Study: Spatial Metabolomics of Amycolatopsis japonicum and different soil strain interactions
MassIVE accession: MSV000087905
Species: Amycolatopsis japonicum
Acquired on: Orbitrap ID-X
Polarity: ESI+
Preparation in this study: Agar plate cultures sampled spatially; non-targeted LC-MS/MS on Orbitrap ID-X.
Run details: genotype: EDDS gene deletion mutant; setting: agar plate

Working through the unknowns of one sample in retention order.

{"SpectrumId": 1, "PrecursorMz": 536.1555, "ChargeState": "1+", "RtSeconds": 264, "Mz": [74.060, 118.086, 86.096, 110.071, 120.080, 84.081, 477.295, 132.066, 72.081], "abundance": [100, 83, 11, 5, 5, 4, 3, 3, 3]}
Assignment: Small ions: 118.086 C5H12NO2+, 86.096 C5H12N+, 74.060 C3H8NO+.

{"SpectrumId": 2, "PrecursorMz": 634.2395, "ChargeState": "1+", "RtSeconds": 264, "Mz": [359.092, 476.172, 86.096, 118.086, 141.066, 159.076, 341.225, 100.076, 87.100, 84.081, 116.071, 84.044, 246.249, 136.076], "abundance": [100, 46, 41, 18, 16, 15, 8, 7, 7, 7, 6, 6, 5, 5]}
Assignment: Small ions: 159.076 C6H11N2O3+, 141.066 C6H9N2O2+, 136.076 C8H10NO+, 118.086 C5H12NO2+, 116.071 C5H10NO2+, 100.076 C5H10NO+, 86.096 C5H12N+, 84.081 C5H10N+, 84.044 C4H6NO+. Possible markers: 86.096 (leucine or isoleucine immonium).

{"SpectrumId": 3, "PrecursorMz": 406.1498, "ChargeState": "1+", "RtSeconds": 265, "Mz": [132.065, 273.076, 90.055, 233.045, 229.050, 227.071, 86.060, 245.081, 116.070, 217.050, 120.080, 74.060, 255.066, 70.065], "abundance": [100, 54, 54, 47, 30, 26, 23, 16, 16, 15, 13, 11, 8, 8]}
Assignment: Likely formula C20H23NO8 ([M+H]+, ion C20H24NO8+). (p = 0.84).
Fragment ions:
70.065 C4H8N+
74.060 C3H8NO+
86.060 C4H8NO+
90.055 C3H8NO2+
116.070 C5H10NO2+
120.080 C8H10N+
132.065 C5H10NO3+
217.050 C12H9O4+ (loss of C8H15NO4)
227.071 C14H11O3+ (loss of C6H13NO5)
229.050 C13H9O4+ (loss of C7H15NO4)
233.045 C12H9O5+ (loss of C8H15NO3)
245.081 C14H13O4+ (loss of C6H11NO4)
255.066 C15H11O4+ (loss of C5H13NO4)
273.076 C15H13O5+ (loss of C5H11NO3)

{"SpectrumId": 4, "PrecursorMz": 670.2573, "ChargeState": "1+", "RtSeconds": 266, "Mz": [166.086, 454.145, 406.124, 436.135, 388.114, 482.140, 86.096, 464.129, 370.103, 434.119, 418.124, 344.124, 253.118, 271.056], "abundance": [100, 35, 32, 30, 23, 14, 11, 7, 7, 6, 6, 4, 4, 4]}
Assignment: Small ions: 166.086 C9H12NO2+, 86.096 C5H12N+.

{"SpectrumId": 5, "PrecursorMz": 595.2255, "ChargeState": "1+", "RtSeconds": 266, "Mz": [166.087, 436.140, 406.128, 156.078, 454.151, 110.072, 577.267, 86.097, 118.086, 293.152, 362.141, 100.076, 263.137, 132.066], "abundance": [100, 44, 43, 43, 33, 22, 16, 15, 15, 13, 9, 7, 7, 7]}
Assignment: Small ions: 118.086 C5H12NO2+, 100.076 C5H10NO+, 86.097 C5H12N+. Possible markers: 86.097 (leucine or isoleucine immonium).

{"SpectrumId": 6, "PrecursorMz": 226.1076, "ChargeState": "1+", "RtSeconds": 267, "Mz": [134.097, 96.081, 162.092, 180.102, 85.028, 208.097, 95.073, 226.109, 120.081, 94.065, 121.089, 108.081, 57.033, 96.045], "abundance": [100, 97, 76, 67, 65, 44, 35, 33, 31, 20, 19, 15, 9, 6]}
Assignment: Tentatively 2-(2,5-dimethylpyrrol-1-yl)pentanedioic acid, Cc1ccc(C)n1C(CCC(=O)O)C(=O)O or a related isomer (C11H15NO4, [M+H]+). (p = 0.51).
Possible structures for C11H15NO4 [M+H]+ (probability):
0.30 2-(2,5-dimethylpyrrol-1-yl)pentanedioic acid, Cc1ccc(C)n1C(CCC(=O)O)C(=O)O
0.70 something else
Fragment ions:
57.033 C3H5O+ (loss of C8H11NO3)
85.028 C4H5O2+ (loss of C7H11NO2)
94.065 C6H8N+ (loss of C5H8O4)
96.045 C5H6NO+ (loss of C6H10O3)
96.081 C6H10N+ (loss of C5H6O4)
108.081 C7H10N+ (loss of C4H6O4)
120.081 C8H10N+ (loss of C3H6O4)
121.089 C8H11N+•
134.097 C9H12N+ (loss of C2H4O4)
162.092 C10H12NO+ (loss of CH2O2 + H2O)
180.102 C10H14NO2+ (loss of CH2O2)
208.097 C11H14NO3+ (loss of H2O)
226.109 precursor

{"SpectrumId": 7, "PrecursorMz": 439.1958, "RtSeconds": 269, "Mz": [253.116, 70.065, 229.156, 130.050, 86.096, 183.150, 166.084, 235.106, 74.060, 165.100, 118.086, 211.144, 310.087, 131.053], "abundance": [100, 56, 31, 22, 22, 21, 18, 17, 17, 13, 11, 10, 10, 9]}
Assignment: Likely formula C21H28N4O5 ([M+Na]+, ion C21H28N4NaO5+). Another ion of the same compound would help confirm this. (p = 0.87).
Fragment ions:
70.065 C4H8N+
74.060 C3H8NO+
86.096 C5H12N+
118.086 C5H12NO2+
130.050 C5H8NO3+
165.100 C7H14N2NaO+
166.084 C7H13NNaO2+
183.150 C10H19N2O+
211.144 C11H19N2O2+
229.156 C14H22NaO+
235.106 C10H16N2NaO3+
253.116 C10H18N2NaO4+ (loss of C11H10N2O)

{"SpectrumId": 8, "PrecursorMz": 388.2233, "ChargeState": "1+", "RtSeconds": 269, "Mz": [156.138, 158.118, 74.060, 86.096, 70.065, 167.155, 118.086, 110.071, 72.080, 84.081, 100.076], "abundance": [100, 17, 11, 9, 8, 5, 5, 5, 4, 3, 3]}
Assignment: Likely formula C21H29N3O4 ([M+H]+, ion C21H30N3O4+). (p = 0.81).
Fragment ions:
70.065 C4H8N+
72.080 C4H10N+
74.060 C3H8NO+
86.096 C5H12N+
110.071 C5H8N3+
118.086 C5H12NO2+
156.138 C9H18NO+
158.118 C8H16NO2+
167.155 C10H19N2+

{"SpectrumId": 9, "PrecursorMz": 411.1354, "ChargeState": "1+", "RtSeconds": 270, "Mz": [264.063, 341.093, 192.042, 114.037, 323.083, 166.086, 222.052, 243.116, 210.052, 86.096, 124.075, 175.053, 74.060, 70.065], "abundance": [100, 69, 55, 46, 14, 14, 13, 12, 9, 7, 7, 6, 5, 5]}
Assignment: Small ions: 86.096 C5H12N+, 74.060 C3H8NO+.

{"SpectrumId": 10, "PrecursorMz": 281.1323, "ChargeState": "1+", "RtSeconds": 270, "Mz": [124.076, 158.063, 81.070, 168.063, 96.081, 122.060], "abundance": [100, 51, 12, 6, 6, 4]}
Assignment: Ion formula probably C14H21N2O2S+. (p = 0.78).
Fragment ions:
81.070 C6H9+
96.081 C6H10N+ (loss of C8H11NO2S)
122.060 C7H8NO+ (loss of C7H13NOS)
124.076 C7H10NO+ (loss of C7H11NOS)
158.063 C7H12NOS+ (loss of C7H9NO)

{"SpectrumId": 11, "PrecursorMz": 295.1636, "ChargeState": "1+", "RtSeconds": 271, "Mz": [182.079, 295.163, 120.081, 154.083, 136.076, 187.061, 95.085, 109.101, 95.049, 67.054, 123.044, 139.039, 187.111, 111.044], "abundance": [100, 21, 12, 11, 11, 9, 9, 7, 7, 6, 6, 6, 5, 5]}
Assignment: Likely formula C13H24N2O4 ([M+Na]+, ion C13H24N2NaO4+). A better scan would help confirm this. (p = 0.87).
Fragment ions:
67.054 C5H7+
95.049 C6H7O+
95.085 C7H11+
109.101 C8H13+ (loss of C5H11N2NaO4)
111.044 C6H7O2+ (loss of C7H17N2NaO2)
120.081 C8H10N+ (loss of C5H14NNaO4)
123.044 C7H7O2+ (loss of C6H17N2NaO2)
136.076 C8H10NO+ (loss of C5H14NNaO3)
139.039 C7H7O3+ (loss of C6H17N2NaO)
154.083 C6H13NNaO2+ (loss of C7H11NO2)
182.079 C7H13NNaO3+ (loss of C6H11NO)
295.163 precursor

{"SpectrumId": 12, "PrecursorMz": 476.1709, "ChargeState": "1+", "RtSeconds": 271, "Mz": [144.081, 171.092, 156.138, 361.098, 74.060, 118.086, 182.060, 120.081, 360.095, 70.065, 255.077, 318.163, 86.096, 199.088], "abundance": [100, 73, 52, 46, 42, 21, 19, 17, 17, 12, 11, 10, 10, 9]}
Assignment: Small ions: 171.092 C11H11N2+, 156.138 C9H18NO+, 144.081 C10H10N+, 120.081 C8H10N+, 118.086 C5H12NO2+, 86.096 C5H12N+, 74.060 C3H8NO+, 70.065 C4H8N+. Possible markers: 120.081 (phenylalanine immonium).

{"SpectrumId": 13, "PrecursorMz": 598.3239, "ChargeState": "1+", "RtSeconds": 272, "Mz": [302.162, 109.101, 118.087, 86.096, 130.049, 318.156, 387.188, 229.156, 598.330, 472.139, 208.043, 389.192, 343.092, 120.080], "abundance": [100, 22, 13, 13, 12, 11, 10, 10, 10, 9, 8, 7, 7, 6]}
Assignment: Small ions: 130.049 C5H8NO3+, 120.080 C8H10N+, 118.087 C5H12NO2+, 109.101 C8H13+, 86.096 C5H12N+.

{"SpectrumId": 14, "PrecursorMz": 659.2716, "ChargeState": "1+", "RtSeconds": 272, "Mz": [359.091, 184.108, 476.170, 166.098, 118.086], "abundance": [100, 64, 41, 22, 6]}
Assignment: Small ions: 166.098 C8H12N3O+, 118.086 C5H12NO2+. Ranked ion formulas (unconfirmed): C35H39N4O9+ (score 0.24, explains 100%).

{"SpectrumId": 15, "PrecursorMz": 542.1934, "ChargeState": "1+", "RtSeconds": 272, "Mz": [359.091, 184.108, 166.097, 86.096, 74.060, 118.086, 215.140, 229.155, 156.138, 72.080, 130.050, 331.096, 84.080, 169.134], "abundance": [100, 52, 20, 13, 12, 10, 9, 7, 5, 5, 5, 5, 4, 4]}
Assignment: Small ions: 166.097 C8H12N3O+, 130.050 C5H8NO3+, 118.086 C5H12NO2+, 86.096 C5H12N+, 74.060 C3H8NO+, 72.080 C4H10N+.

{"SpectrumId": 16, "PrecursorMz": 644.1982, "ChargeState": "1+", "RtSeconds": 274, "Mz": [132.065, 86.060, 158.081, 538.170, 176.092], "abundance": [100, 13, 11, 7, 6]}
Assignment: Ranked ion formulas (unconfirmed): C31H34NO14+ (score 0.81, explains 100%). If C31H34NO14+: peaks explained: 538.170 C28H28NO10+, 176.092 C7H14NO4+, 158.081 C7H12NO3+.

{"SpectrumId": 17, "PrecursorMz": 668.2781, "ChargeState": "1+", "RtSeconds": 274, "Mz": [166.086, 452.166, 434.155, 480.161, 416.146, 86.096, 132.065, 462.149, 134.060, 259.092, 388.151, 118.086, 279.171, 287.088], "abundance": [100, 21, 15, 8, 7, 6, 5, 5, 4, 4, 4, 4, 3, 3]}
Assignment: Small ions: 166.086 C9H12NO2+, 132.065 C5H10NO3+, 86.096 C5H12N+.

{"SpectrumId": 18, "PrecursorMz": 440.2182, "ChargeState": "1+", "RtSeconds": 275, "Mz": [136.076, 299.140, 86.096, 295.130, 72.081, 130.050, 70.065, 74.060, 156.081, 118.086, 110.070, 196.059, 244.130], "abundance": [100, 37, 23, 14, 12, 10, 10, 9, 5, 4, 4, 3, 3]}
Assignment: Ion formula probably C24H30N3O5+. (p = 0.85).
Fragment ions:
70.065 C4H8N+
72.081 C4H10N+
74.060 C3H8NO+
86.096 C5H12N+
118.086 C5H12NO2+
130.050 C5H8NO3+
136.076 C8H10NO+
156.081 C11H10N+
295.130 C14H19N2O5+ (loss of C10H11N)

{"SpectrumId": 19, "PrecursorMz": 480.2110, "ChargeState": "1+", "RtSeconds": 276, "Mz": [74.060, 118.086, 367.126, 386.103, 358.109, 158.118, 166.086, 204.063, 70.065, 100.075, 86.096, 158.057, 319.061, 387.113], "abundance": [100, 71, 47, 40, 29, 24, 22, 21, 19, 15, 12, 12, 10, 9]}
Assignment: Small ions: 166.086 C9H12NO2+, 158.118 C8H16NO2+, 118.086 C5H12NO2+, 100.075 C5H10NO+, 86.096 C5H12N+, 74.060 C3H8NO+, 70.065 C4H8N+. Possible markers: 70.065 (proline immonium). Ranked ion formulas (unconfirmed): C24H31N3NaO6+ (score 0.14, explains 68%).

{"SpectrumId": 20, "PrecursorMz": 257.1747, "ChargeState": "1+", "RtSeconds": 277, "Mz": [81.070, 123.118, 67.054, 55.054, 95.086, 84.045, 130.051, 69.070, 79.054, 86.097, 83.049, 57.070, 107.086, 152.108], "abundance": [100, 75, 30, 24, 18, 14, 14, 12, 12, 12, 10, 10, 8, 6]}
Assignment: Small ions: 107.086 C8H11+, 86.097 C5H12N+, 83.049 C5H7O+, 81.070 C6H9+, 79.054 C6H7+, 69.070 C5H9+, 67.054 C5H7+, 57.070 C4H9+, 55.054 C4H7+.

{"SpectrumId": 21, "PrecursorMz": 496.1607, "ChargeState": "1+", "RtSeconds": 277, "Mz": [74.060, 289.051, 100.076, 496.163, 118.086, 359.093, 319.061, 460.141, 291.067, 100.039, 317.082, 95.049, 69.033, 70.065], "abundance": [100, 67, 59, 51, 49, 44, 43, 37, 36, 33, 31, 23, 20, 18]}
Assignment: Small ions: 118.086 C5H12NO2+, 100.076 C5H10NO+, 100.039 C4H6NO2+, 95.049 C6H7O+, 74.060 C3H8NO+, 70.065 C4H8N+, 69.033 C4H5O+. Possible markers: 70.065 (proline immonium).

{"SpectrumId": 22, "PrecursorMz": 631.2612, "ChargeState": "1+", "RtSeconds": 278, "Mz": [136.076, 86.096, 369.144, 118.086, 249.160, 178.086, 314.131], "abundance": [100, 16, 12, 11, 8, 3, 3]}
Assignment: Small ions: 136.076 C8H10NO+, 118.086 C5H12NO2+, 86.096 C5H12N+. Possible markers: 136.076 (tyrosine immonium), 86.096 (leucine or isoleucine immonium). Ranked ion formulas (unconfirmed): C30H39N4O11+ (score 0.08, explains 90%).

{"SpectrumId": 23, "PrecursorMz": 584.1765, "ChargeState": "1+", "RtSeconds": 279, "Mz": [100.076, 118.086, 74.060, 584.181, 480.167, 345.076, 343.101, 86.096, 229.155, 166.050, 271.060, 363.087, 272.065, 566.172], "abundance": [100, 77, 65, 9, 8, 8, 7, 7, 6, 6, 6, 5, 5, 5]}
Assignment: Small ions: 118.086 C5H12NO2+, 100.076 C5H10NO+, 86.096 C5H12N+, 74.060 C3H8NO+.

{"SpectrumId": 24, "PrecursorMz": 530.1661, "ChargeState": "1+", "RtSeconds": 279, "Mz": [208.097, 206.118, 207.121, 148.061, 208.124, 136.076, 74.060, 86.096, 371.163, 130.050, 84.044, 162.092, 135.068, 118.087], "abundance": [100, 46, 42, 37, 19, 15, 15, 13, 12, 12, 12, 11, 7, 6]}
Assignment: Small ions: 148.061 C5H10NO4+, 136.076 C8H10NO+, 130.050 C5H8NO3+, 118.087 C5H12NO2+, 86.096 C5H12N+, 84.044 C4H6NO+, 74.060 C3H8NO+.

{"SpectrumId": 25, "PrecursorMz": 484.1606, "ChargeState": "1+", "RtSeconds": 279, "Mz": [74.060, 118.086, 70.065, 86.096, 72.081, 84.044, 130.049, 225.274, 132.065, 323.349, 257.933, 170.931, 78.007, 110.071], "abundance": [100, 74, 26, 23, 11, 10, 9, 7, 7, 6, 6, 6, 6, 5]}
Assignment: Ranked ion formulas (unconfirmed): C25H26NO9+ (score 0.87, explains 73%). If C25H26NO9+: fragment formulas: 132.065 C5H10NO3+, 130.049 C5H8NO3+, 118.086 C5H12NO2+, 86.096 C5H12N+, 84.044 C4H6NO+, 74.060 C3H8NO+, 72.081 C4H10N+, 70.065 C4H8N+.

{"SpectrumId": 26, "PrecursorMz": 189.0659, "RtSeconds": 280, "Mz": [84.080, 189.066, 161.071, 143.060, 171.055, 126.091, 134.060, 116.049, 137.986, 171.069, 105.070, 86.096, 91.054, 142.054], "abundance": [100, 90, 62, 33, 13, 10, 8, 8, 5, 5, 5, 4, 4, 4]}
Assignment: Likely formula C10H8N2O2 ([M+H]+, ion C10H9N2O2+).

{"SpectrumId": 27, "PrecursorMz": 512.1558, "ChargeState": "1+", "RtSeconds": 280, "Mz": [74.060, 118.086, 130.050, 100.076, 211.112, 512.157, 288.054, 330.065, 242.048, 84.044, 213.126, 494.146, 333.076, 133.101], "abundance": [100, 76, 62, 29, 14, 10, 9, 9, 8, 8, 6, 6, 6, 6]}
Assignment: Small ions: 133.101 C10H13+, 130.050 C5H8NO3+, 118.086 C5H12NO2+, 100.076 C5H10NO+, 84.044 C4H6NO+, 74.060 C3H8NO+.

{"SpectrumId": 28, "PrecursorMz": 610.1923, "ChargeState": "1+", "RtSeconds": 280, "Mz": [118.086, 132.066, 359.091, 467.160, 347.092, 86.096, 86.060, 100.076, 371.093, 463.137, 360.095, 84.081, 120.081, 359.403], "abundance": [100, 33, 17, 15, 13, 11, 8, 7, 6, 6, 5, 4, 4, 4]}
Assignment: Small ions: 132.066 C5H10NO3+, 118.086 C5H12NO2+, 100.076 C5H10NO+, 86.096 C5H12N+, 86.060 C4H8NO+.

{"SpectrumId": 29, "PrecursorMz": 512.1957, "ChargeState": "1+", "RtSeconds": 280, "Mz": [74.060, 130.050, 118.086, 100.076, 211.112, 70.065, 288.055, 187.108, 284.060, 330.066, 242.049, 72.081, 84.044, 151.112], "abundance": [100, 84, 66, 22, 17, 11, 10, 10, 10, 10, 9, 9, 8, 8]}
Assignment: Likely formula C24H33NO9S ([M+H]+, ion C24H34NO9S+). (p = 0.80).
Fragment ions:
70.065 C4H8N+
72.081 C4H10N+
74.060 C3H8NO+
84.044 C4H6NO+
100.076 C5H10NO+
118.086 C5H12NO2+
130.050 C5H8NO3+
151.112 C10H15O+
211.112 C15H15O+
242.049 C10H12NO4S+
